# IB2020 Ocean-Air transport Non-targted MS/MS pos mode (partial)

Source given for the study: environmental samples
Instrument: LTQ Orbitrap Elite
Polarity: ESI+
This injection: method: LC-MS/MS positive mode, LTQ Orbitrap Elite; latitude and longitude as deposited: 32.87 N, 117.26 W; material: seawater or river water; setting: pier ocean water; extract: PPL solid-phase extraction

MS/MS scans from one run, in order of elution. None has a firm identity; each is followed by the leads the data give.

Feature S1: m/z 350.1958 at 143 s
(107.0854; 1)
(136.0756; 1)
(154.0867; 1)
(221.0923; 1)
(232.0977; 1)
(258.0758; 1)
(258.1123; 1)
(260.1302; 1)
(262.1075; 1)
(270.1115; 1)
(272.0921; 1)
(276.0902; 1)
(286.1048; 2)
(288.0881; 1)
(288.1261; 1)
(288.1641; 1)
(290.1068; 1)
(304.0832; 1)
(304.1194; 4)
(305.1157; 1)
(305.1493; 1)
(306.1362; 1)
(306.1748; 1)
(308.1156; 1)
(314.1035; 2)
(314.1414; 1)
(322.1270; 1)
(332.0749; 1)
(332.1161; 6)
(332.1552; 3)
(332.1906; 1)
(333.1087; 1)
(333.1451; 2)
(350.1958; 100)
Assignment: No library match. No confident formula. Small ions: 136.0756 C8H10NO+, 107.0854 C8H11+.

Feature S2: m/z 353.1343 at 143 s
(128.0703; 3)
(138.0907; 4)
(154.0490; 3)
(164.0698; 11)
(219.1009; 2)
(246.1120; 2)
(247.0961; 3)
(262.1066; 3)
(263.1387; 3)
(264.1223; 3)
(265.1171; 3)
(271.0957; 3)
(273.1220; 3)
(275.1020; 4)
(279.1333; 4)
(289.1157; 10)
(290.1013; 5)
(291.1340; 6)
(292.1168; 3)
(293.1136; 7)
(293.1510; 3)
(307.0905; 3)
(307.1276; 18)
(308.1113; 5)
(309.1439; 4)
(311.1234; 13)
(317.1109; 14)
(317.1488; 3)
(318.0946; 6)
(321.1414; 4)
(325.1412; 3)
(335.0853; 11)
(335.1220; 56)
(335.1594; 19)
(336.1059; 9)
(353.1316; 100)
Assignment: Best ion formula, uncertain: C16H21N2O7+. This scan alone may not settle the call.
Peak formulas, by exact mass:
353.1316 C16H21N2O7+ precursor
336.1059 C16H18NO7+ (loss of NH3)
335.1220 C16H19N2O6+ (loss of H2O)
317.1109 C16H17N2O5+ (loss of 2 H2O)
311.1234 C14H19N2O6+ (loss of C2H2O)
309.1439 C15H21N2O5+ (loss of CO2)
308.1113 C15H18NO6+ (loss of CH3NO)
307.1276 C15H19N2O5+ (loss of CH2O2)
307.0905 C14H15N2O6+ (loss of C2H6O)
292.1168 C15H18NO5+ (loss of CH3NO2)
290.1013 C15H16NO5+ (loss of CH5NO2)
279.1333 C14H19N2O4+ (loss of C2H2O3)
275.1020 C14H15N2O4+ (loss of C2H6O3)
273.1220 C15H17N2O3+ (loss of CH4O4)
265.1171 C13H17N2O4+ (loss of C3H4O3)
264.1223 C14H18NO4+ (loss of C2H3NO3)
263.1387 C14H19N2O3+ (loss of C2H2O4)
262.1066 C14H16NO4+ (loss of C2H5NO3)
247.0961 C14H15O4+
246.1120 C14H16NO3+
219.1009 C13H15O3+
164.0698 C9H10NO2+
154.0490 C7H8NO3+
138.0907 C8H12NO+
128.0703 C6H10NO2+

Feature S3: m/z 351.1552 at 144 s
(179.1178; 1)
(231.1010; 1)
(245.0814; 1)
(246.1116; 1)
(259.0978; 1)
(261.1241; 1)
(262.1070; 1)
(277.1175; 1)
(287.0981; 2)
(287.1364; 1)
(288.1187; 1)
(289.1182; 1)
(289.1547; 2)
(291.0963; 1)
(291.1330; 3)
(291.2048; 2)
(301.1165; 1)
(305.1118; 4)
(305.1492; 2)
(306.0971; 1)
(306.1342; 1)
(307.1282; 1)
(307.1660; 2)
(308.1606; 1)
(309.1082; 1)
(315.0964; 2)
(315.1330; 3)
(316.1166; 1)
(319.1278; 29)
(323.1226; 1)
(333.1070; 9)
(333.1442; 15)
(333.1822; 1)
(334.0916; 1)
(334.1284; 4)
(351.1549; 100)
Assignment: Best ion formula, uncertain: C17H23N2O6+.
Peak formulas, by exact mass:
351.1549 C17H23N2O6+ precursor
323.1226 C15H19N2O6+ (loss of C2H4)
319.1278 C16H19N2O5+ (loss of CH4O)
315.1330 C17H19N2O4+ (loss of 2 H2O)
305.1492 C16H21N2O4+ (loss of CH2O2)
305.1118 C15H17N2O5+ (loss of C2H6O)
291.1330 C15H19N2O4+ (loss of C2H4O2)

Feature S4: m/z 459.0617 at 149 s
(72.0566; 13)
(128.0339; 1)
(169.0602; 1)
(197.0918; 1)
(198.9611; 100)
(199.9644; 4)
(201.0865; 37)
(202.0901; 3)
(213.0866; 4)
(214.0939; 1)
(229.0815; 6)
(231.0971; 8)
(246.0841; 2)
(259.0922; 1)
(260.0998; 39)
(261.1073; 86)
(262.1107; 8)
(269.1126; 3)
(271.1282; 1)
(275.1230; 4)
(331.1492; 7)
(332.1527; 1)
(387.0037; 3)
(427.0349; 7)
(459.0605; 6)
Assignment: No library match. Tentative formulas, best first: C18H20ClN2O8S+ (93% of fragment height).

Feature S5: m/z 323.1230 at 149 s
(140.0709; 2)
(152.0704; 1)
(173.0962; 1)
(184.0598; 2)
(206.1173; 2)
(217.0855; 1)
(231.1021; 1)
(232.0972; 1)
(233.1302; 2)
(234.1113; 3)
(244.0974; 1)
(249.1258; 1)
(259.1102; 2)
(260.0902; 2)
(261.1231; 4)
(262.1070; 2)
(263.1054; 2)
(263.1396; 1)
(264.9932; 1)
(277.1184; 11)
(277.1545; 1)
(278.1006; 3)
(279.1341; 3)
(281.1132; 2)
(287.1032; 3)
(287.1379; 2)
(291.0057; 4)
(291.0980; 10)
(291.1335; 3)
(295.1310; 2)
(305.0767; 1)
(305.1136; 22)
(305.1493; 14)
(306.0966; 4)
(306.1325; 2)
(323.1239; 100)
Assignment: Best ion formula, uncertain: C15H19N2O6+.

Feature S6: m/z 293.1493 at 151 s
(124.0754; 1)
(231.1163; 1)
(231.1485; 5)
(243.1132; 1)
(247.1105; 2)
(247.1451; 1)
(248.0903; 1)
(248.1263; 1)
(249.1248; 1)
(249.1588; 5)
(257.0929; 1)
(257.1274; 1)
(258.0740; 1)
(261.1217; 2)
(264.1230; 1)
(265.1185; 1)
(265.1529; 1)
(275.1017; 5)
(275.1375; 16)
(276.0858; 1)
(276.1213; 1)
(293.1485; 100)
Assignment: Tentatively Epiderstatin, CC1CC(C)C(O)=NC1=CC(=O)CC1CC(=O)N=C(O)C1 (C15H20N2O4, [M+H]+).
Possible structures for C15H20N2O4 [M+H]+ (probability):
Epiderstatin, CC1CC(C)C(O)=NC1=CC(=O)CC1CC(=O)N=C(O)C1 56%
CC1(C)CC(=N)C(=C(O)CC2CC(=O)NC(=O)C2)C(=O)C1 3%
none of these 41%
Peak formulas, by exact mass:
293.1485 C15H21N2O4+ precursor
276.1213 C15H18NO4+ (loss of NH3)
275.1375 C15H19N2O3+ (loss of H2O)
261.1217 C14H17N2O3+ (loss of CH4O)
249.1588 C14H21N2O2+ (loss of CO2)
248.1263 C14H18NO3+ (loss of CH3NO)
231.1485 C14H19N2O+ (loss of CH2O3)
124.0754 C7H10NO+

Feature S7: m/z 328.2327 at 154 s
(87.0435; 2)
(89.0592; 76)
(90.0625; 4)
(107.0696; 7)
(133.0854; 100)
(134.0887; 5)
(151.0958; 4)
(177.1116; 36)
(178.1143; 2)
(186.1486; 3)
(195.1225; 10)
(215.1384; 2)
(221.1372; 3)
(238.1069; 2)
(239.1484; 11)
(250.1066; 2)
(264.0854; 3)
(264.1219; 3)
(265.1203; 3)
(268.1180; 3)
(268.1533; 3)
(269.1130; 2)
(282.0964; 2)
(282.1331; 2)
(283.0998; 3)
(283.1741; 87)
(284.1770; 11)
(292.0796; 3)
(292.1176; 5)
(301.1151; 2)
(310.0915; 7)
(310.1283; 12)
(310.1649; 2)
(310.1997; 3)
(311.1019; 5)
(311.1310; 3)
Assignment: Ion C14H34NO7+, likely [M+NH4]+ of C14H30O7; structure open. Class: Organooxygen compounds.
Possible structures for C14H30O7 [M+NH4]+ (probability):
CCOCCOCCOCCOCCOCCOCCO 60%
none of these 40%
Peak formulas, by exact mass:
283.1741 C12H27O7+ (loss of C2H7N)
239.1484 C10H23O6+ (loss of C4H11NO)
195.1225 C8H19O5+
177.1116 C8H17O4+
133.0854 C6H13O3+
107.0696 C4H11O3+
89.0592 C4H9O2+

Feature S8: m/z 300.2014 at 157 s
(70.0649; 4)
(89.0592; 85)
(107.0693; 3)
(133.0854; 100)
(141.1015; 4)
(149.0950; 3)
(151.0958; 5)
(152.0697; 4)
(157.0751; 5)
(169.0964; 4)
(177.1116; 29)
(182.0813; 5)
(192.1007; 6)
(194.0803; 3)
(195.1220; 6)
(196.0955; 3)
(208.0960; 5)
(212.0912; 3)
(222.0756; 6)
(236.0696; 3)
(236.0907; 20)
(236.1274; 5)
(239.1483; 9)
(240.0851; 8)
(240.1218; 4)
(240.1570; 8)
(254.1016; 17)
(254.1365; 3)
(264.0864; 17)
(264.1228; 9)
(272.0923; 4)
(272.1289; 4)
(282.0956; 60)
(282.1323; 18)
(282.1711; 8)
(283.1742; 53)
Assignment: Tentatively Hexaethylene glycol, OCCOCCOCCOCCOCCOCCO (C12H26O7, [M+NH4]+). This scan alone may not settle the call.
Possible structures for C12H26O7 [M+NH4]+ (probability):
Hexaethylene glycol, OCCOCCOCCOCCOCCOCCO 54%
none of these 46%
Peak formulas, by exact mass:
283.1742 C12H27O7+ (loss of NH3)
239.1483 C10H23O6+ (loss of C2H7NO)
195.1220 C8H19O5+
152.0697 C8H10NO2+
151.0958 C6H15O4+
133.0854 C6H13O3+
89.0592 C4H9O2+

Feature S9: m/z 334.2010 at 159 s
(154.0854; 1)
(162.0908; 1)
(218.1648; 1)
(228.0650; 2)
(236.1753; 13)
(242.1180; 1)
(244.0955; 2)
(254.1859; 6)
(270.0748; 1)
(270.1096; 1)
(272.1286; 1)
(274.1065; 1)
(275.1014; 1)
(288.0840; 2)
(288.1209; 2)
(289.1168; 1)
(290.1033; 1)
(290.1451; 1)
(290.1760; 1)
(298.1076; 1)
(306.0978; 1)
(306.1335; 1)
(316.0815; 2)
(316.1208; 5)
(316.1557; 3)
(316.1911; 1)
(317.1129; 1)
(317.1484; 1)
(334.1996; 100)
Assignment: Best ion formula, uncertain: C19H28NO4+.
Peak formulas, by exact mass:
334.1996 C19H28NO4+ precursor
236.1753 C15H24O2+•
162.0908 C10H12NO+
154.0854 C8H12NO2+

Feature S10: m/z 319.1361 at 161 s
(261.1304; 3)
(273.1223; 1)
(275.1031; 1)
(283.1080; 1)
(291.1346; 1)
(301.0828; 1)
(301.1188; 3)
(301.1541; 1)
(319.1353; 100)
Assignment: Probably not a sample metabolite as such: calcium adduct ion, CaC12H27N2O3S+.

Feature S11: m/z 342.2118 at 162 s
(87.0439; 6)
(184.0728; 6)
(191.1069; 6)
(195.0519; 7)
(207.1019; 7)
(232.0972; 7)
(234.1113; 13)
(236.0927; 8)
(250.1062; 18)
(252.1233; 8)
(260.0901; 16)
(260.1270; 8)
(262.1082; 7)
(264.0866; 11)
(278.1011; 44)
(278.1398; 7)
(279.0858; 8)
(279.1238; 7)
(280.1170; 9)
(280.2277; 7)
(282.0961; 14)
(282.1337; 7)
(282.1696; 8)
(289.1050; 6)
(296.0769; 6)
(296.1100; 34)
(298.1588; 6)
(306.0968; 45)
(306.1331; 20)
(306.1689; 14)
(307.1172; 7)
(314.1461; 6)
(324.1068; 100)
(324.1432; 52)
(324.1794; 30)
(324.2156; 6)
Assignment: Best ion formula, uncertain: C14H32NO8+.

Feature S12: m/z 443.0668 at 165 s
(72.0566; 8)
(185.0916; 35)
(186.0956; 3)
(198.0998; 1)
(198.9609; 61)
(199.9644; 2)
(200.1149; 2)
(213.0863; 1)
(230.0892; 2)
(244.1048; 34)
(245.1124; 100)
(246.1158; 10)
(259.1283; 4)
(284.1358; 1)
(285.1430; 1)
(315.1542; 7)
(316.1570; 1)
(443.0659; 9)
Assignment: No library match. Tentative formulas, best first: C18H20ClN2O7S+ (85% of fragment height).

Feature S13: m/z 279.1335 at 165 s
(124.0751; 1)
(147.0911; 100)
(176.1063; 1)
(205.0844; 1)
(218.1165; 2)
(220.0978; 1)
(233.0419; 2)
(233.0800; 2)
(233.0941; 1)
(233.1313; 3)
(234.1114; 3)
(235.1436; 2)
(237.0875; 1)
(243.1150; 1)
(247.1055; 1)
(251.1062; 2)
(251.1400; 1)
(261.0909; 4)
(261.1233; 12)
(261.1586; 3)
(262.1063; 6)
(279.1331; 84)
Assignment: [M+H]+ of C14H18N2O4, probably alpha-ribazole, Cc1cc2ncn(C3OC(CO)C(O)C3O)c2cc1C. Class: Nucleoside and nucleotide analogues.
Possible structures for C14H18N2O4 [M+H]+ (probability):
alpha-ribazole, Cc1cc2ncn(C3OC(CO)C(O)C3O)c2cc1C 81%
none of these 19%
Peak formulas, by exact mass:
279.1331 C14H19N2O4+ precursor
262.1063 C14H16NO4+ (loss of NH3)
147.0911 C9H11N2+ (*n1cnc2cc(C)c(C)cc21)

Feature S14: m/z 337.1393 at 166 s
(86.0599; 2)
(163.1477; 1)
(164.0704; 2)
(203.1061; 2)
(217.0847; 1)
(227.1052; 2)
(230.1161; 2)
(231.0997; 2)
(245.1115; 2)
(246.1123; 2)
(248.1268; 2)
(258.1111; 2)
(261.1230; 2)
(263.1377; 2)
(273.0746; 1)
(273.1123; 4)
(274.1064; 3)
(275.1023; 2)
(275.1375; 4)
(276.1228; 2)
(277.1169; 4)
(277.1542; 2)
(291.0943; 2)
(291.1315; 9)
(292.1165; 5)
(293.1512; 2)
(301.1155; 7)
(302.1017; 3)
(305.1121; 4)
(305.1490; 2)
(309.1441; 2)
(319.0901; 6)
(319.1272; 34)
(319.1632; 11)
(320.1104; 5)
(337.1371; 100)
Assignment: Best ion formula, uncertain: C16H21N2O6+.
Peak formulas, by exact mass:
337.1371 C16H21N2O6+ precursor
319.1272 C16H19N2O5+ (loss of H2O)
309.1441 C15H21N2O5+ (loss of CO)
305.1121 C15H17N2O5+ (loss of CH4O)
302.1017 C16H16NO5+ (loss of H2O + NH3)
292.1165 C15H18NO5+ (loss of CH3NO)
277.1169 C14H17N2O4+ (loss of C2H4O2)
276.1228 C15H18NO4+ (loss of CH3NO2)
275.1375 C15H19N2O3+ (loss of CH2O3)
275.1023 C14H15N2O4+ (loss of C2H6O2)
274.1064 C15H16NO4+ (loss of CH5NO2)
273.0746 C15H13O5+ (loss of CH8N2O)
263.1377 C14H19N2O3+ (loss of C2H2O3)
261.1230 C14H17N2O3+ (loss of C2H4O3)
258.1111 C15H16NO3+ (loss of CH5NO3)
248.1268 C14H18NO3+ (loss of C2H3NO3)
246.1123 C14H16NO3+ (loss of C2H5NO3)
245.1115 C10H17N2O5+ (loss of C6H4O)
231.0997 C14H15O3+
230.1161 C14H16NO2+
227.1052 C15H15O2+
217.0847 C13H13O3+
203.1061 C13H15O2+
164.0704 C9H10NO2+
163.1477 C12H19+
86.0599 C4H8NO+

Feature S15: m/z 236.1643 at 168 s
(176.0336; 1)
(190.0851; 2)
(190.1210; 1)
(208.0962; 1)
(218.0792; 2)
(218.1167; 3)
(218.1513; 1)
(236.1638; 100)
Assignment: Best ion formula, uncertain: C14H22NO2+. This scan alone may not settle the call.

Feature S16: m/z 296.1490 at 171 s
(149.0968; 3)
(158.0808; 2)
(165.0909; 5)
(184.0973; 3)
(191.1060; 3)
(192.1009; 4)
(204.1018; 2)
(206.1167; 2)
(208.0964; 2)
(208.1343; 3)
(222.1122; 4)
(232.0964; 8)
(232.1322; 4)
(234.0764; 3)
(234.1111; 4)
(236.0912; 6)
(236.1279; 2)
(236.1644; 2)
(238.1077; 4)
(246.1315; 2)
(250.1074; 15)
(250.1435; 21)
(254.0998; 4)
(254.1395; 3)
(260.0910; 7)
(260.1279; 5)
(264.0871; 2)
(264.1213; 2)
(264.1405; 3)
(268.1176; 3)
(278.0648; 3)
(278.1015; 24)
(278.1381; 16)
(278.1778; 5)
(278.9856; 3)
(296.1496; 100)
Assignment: Ion C15H22NO5+, likely [M+H]+ of C15H21NO5; structure open.
Peak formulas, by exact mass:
296.1496 C15H22NO5+ precursor
278.1381 C15H20NO4+ (loss of H2O)
268.1176 C13H18NO5+ (loss of C2H4)
264.1213 C14H18NO4+ (loss of CH4O)
260.1279 C15H18NO3+ (loss of 2 H2O)
250.1435 C14H20NO3+ (loss of CH2O2)
236.1279 C13H18NO3+ (loss of C2H4O2)
236.0912 C12H14NO4+ (loss of C3H8O)
234.1111 C13H16NO3+ (loss of C2H6O2)
232.1322 C14H18NO2+ (loss of CH2O2 + H2O)
232.0964 C13H14NO3+ (loss of C2H8O2)
222.1122 C12H16NO3+ (loss of C3H6O2)
208.0964 C11H14NO3+ (loss of C4H8O2)
206.1167 C12H16NO2+ (loss of C3H6O3)
204.1018 C12H14NO2+ (loss of C3H8O3)
192.1009 C11H14NO2+
191.1060 C12H15O2+
165.0909 C10H13O2+
158.0808 C7H12NO3+
